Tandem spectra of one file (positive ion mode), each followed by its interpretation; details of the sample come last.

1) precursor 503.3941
**Strong (>30%)** 309.2793 [C20H37O2+ (C8H18O5 lost)]
**Medium (10-30%)** 227.1269 [C12H19O4+] / 310.2817 / 313.2718 [C19H37O3+ (C9H18O4 lost)] / 483.3647
**Weak (<10%)** 245.1426 / 500.4077
Annotation?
C28H55O7+; most likely C28H54O7 as [M+H]+. No structure assigned. Likely class: Fatty Acyls. tR 7.6 min.

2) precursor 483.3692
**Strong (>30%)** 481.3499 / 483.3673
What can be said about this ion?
Ion formula probably C28H51O6+. A better scan would help confirm this. tR 7.6 min.

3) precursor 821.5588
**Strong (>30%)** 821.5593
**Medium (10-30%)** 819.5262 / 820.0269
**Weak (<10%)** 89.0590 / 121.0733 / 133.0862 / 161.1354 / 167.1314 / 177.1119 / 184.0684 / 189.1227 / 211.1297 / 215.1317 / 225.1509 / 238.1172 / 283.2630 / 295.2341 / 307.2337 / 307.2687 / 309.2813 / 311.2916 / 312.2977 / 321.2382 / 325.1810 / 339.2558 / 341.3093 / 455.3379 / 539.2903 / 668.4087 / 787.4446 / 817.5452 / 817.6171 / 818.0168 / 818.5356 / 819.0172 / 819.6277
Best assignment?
Small ions: 133.0862 C6H13O3+, 89.0590 C4H9O2+. tR 7.6 min.

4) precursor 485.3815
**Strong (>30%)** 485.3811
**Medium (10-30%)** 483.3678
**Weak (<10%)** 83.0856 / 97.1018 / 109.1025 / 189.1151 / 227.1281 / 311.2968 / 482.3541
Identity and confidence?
Ion formula probably C26H54NaO6+. A better scan would help confirm this. tR 7.6 min.

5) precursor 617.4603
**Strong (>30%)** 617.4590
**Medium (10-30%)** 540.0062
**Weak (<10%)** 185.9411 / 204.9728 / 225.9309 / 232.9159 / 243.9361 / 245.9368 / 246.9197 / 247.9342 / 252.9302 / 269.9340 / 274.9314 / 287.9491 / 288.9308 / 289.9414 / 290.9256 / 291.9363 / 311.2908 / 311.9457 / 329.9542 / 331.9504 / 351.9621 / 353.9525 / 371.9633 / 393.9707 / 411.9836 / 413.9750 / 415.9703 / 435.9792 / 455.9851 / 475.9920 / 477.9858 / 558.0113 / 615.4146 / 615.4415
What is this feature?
Ion formula probably C32H66NaO9+. This ion alone may not settle the call. tR 7.7 min.

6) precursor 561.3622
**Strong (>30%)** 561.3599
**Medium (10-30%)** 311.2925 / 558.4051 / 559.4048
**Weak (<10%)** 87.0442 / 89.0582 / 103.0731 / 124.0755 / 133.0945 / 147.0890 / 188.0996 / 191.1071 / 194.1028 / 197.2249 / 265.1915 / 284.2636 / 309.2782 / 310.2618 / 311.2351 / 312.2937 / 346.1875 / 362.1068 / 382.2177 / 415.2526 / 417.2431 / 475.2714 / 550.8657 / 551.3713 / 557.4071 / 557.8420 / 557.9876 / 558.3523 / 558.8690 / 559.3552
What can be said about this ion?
Small ions: 124.0755 C7H10NO+, 87.0442 C4H7O2+. tR 7.7 min.

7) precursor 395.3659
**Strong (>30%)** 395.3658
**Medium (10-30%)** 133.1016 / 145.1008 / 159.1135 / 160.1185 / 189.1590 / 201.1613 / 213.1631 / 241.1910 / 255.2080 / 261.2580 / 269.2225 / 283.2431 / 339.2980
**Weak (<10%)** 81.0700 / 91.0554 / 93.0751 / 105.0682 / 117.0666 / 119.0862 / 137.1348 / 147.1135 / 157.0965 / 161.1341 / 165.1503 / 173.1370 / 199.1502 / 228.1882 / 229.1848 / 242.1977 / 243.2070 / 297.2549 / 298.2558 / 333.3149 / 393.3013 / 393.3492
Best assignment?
Ion formula probably C29H47+. A better scan would help confirm this. tR 7.7 min.

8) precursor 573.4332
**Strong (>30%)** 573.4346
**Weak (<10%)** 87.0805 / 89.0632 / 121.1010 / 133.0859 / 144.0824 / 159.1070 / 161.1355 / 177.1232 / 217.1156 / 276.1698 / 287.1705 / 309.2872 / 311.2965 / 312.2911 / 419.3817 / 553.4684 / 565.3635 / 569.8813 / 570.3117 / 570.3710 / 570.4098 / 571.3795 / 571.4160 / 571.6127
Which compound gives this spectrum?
The ion is C30H62NaO8+. This ion alone may not settle the call. tR 7.7 min.

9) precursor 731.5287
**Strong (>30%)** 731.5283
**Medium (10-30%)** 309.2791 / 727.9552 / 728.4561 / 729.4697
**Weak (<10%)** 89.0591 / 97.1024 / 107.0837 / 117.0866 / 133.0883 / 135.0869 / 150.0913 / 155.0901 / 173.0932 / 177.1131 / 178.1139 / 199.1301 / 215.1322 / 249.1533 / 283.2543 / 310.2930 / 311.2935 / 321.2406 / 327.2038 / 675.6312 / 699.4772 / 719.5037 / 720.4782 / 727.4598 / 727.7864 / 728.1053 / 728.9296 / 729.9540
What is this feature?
Small ions: 150.0913 C9H12NO+, 89.0591 C4H9O2+. Commonly read as 89.0591 (polyethylene glycol unit), though other structures fit. tR 7.8 min.

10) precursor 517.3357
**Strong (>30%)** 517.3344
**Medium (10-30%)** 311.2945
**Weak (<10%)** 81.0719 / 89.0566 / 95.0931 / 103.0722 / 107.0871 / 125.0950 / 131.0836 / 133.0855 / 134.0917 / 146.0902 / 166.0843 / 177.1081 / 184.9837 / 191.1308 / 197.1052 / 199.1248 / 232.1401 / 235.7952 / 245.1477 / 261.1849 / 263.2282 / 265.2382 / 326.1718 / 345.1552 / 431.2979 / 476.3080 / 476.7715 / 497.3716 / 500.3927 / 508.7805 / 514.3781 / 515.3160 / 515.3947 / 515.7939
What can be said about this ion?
Ion formula probably C27H49O9+. A better scan would help confirm this. tR 7.8 min.

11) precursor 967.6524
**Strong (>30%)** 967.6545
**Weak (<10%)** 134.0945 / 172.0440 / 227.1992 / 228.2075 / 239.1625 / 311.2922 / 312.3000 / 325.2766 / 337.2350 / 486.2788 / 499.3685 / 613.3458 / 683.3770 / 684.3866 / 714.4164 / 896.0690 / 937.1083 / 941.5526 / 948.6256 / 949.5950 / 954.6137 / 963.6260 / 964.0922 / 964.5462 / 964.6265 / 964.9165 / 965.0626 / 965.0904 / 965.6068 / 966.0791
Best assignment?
Ion formula probably C48H96NaO17+. This ion alone may not settle the call. tR 7.8 min.

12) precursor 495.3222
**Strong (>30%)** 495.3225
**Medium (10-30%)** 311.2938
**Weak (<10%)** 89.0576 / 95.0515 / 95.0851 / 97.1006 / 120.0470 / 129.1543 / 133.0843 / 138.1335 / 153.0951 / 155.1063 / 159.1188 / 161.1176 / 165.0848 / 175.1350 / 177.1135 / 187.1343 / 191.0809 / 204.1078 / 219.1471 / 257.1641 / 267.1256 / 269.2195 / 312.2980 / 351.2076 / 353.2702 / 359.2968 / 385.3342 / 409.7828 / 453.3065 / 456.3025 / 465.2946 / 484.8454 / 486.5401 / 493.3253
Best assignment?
Small ions: 161.1176 C8H17O3+, 155.1063 C9H15O2+, 97.1006 C7H13+, 95.0851 C7H11+. tR 7.8 min.

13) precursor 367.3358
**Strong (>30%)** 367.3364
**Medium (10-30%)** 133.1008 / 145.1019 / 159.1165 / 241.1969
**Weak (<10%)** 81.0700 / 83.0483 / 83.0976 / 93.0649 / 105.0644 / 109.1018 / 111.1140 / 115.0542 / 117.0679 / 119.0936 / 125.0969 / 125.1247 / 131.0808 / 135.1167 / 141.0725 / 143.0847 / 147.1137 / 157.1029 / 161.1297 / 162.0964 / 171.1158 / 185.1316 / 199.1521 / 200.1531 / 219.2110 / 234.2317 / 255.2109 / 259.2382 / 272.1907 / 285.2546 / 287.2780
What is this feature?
The ion is C27H43+. tR 7.8 min.

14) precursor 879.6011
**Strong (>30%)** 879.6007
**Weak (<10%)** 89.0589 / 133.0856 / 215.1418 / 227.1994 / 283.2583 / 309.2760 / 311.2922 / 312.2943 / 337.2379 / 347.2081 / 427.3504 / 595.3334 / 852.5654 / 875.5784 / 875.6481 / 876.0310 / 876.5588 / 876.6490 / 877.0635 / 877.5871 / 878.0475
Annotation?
Ion formula probably C44H88NaO15+. This ion alone may not settle the call. tR 7.8 min.

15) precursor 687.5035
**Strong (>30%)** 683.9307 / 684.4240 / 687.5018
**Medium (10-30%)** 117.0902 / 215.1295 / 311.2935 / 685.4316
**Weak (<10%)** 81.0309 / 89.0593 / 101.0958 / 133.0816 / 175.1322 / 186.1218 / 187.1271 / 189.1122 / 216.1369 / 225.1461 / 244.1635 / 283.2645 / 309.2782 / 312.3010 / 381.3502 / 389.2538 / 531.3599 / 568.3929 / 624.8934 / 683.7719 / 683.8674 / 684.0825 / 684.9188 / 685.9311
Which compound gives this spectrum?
Small ions: 101.0958 C6H13O+, 89.0593 C4H9O2+. tR 7.8 min.

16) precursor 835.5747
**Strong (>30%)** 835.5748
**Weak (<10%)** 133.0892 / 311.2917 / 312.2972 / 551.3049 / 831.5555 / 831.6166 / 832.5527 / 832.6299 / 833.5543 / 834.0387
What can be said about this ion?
Ion formula probably C42H84NaO14+. This ion alone may not settle the call. tR 7.8 min.
